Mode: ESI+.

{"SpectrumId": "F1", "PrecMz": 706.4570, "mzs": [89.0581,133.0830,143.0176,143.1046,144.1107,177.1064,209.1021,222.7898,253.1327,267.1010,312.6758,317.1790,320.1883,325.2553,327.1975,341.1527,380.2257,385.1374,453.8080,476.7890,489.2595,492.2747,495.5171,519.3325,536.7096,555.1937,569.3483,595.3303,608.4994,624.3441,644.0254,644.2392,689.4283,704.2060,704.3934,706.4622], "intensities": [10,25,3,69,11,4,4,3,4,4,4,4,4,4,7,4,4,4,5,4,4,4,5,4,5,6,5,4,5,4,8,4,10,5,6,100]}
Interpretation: Best ion formula, uncertain: C32H68NO15+. This scan alone may not settle the call. Much of the strong signal is not assigned to this ion. Observed at 270 s.

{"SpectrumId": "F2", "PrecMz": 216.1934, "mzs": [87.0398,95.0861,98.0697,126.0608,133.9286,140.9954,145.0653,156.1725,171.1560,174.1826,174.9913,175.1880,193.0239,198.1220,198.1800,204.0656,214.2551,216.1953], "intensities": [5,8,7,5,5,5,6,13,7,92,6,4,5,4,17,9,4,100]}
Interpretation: Precursor loses C2H2O to 174.1826, C2H4O2 to 156.1725. No formula scored well. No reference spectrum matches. Observed at 271 s.

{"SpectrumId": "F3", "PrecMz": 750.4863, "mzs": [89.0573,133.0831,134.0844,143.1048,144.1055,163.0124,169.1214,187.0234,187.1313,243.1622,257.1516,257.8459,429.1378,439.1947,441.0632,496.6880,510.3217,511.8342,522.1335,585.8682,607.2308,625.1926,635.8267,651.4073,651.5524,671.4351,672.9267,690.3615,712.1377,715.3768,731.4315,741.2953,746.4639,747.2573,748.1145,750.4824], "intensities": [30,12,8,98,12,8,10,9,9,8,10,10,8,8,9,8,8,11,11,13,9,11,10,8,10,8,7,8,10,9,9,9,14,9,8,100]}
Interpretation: Best ion formula, uncertain: C34H72NO16+. This scan alone may not settle the call. Much of the strong signal is not assigned to this ion. Observed at 271 s.

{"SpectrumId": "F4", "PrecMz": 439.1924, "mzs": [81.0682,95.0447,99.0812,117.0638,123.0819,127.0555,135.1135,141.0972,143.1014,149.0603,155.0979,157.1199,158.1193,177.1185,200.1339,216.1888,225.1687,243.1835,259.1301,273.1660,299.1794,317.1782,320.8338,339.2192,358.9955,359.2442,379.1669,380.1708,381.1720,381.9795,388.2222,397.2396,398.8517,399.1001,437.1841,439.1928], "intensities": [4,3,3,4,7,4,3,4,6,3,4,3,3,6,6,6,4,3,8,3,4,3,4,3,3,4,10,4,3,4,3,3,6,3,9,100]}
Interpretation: Best ion formula, uncertain: C20H32NaO9+. This scan alone may not settle the call. Observed at 277 s.

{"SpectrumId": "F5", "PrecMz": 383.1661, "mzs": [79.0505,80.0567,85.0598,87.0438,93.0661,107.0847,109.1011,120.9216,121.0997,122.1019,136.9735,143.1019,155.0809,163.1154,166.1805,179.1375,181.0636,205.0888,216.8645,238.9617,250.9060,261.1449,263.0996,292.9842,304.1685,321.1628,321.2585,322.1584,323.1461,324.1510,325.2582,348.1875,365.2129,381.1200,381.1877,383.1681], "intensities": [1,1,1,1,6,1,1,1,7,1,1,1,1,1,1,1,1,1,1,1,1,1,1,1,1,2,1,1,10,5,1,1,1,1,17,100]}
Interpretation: Best ion formula, uncertain: C17H28NaO8+. This scan alone may not settle the call. Observed at 280 s.

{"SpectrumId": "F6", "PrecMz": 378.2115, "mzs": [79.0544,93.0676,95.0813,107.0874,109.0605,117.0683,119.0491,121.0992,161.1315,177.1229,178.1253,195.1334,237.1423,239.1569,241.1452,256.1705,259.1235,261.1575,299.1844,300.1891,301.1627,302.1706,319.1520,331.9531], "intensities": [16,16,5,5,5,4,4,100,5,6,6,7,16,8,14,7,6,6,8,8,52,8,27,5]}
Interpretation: Best ion formula, uncertain: C17H32NO8+. This scan alone may not settle the call. Much of the strong signal is not assigned to this ion. Observed at 280 s.

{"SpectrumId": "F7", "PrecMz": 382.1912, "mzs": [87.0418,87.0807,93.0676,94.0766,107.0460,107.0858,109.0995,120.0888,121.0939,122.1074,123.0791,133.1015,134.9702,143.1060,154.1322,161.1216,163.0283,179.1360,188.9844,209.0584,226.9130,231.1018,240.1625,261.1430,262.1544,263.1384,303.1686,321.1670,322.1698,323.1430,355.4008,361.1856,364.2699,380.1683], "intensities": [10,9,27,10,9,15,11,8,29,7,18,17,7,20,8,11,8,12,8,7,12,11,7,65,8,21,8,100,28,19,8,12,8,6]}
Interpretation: C18H30NaO7+; most likely C18H30O7 as [M+Na]+. No structure assigned. The selected precursor is its M+1 isotope peak. (p = 0.77). Observed at 283 s.

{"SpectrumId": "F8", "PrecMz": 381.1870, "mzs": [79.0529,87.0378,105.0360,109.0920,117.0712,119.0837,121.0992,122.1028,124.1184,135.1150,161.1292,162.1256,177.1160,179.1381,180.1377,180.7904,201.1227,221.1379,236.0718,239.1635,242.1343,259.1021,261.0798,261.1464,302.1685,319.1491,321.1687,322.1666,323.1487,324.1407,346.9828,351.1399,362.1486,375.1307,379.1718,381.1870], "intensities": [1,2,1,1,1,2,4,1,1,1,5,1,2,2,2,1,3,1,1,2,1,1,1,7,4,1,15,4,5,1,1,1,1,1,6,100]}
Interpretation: C18H30NaO7+; most likely C18H30O7 as [M+Na]+. No structure assigned. This scan alone may not settle the call. (p = 0.92). Observed at 283 s.
Peaks: 221.1379 = C10H21O5+; 239.1635 = C14H23O3+; 319.1491 = C16H24NaO5+ (loss of C2H6O2); 351.1399 = C16H24NaO7+ (loss of C2H6); 381.1870 = precursor

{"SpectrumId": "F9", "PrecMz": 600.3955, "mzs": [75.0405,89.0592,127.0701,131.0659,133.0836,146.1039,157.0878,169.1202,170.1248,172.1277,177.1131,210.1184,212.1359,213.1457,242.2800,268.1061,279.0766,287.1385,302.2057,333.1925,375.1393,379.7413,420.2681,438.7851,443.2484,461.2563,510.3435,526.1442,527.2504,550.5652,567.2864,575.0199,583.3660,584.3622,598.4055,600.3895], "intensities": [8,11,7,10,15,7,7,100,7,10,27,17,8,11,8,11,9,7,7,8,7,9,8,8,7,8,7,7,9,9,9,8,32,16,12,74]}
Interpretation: Precursor loses NH3 to 583.3660. Fragments with one fitting formula: 89.0592 C4H9O2+. No formula scored well. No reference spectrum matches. Observed at 284 s.

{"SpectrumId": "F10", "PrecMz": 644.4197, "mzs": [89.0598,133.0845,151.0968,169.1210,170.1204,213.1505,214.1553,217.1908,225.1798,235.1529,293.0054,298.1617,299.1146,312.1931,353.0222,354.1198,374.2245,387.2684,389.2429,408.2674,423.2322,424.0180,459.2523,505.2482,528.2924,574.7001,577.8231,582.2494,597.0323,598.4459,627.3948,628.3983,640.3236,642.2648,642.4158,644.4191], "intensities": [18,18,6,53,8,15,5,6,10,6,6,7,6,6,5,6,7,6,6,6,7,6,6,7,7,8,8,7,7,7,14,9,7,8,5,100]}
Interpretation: Precursor loses NH3 to 627.3948. Fragments with one fitting formula: 89.0598 C4H9O2+. No formula scored well. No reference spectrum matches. Observed at 285 s.

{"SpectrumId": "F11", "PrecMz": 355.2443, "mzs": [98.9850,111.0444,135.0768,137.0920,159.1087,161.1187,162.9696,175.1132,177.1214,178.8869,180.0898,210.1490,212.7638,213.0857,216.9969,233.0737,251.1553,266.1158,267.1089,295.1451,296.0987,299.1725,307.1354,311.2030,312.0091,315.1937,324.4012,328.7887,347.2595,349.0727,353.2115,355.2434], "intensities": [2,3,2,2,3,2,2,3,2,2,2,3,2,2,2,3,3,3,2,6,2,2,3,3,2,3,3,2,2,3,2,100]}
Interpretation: Best ion formula, uncertain: C18H36NaO5+. Another ion of the same compound would help confirm this. Observed at 289 s.

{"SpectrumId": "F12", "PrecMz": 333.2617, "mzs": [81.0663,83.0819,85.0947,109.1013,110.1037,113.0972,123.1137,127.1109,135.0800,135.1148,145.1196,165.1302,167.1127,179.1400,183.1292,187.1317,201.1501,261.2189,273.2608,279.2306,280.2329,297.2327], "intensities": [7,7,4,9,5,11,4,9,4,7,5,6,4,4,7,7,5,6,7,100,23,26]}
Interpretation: The ion is C18H37O5+. This scan alone may not settle the call. (p = 0.91). Observed at 289 s.
Peaks: 109.1013 = C8H13+; 127.1109 = C8H15O+; 135.0800 = C9H11O+; 187.1317 = C10H19O3+; 279.2306 = C18H31O2+ (loss of 3 H2O)
Chance of each structure for C18H36O5 [M+H]+: Isophloionolic acid, O=C(O)CCCCCCCC(O)C(O)CCCCCCCCO (12%); none of these (88%)

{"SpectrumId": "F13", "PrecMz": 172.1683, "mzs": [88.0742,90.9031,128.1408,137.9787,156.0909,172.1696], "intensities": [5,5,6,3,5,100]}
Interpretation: The ion is C10H22NO+. This scan alone may not settle the call. Observed at 289 s.

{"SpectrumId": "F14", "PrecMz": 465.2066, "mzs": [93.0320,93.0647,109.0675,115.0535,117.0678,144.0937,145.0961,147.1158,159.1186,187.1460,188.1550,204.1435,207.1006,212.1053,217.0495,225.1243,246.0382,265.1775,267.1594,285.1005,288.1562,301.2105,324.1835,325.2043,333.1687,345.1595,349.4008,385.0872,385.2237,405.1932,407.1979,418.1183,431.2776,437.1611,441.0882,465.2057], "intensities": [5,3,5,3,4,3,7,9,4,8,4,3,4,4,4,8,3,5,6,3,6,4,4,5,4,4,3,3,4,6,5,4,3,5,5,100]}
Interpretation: Best ion formula, uncertain: C22H34NaO9+. This scan alone may not settle the call. Observed at 291 s.

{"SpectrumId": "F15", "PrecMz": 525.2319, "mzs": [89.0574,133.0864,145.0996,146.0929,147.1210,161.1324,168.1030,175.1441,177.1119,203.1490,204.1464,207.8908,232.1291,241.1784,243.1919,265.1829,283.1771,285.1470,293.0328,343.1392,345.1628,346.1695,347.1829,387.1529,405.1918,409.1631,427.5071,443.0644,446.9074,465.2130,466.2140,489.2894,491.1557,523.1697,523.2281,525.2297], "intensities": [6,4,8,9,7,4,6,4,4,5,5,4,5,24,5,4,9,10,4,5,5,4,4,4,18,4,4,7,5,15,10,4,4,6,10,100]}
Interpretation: Best ion formula, uncertain: C24H38NaO11+. This scan alone may not settle the call. Observed at 291 s.

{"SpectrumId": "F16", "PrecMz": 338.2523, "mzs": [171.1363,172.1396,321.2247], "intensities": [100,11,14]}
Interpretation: Best ion formula, uncertain: C16H36NO6+. Another ion of the same compound would help confirm this. Observed at 292 s.

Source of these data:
Organism or sample type: Homo sapiens
Mass spectrometer: maXis
Study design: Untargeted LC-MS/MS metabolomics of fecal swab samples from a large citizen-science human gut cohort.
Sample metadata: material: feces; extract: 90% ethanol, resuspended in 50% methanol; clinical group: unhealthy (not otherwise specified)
Study: AmericanGut3K dataset
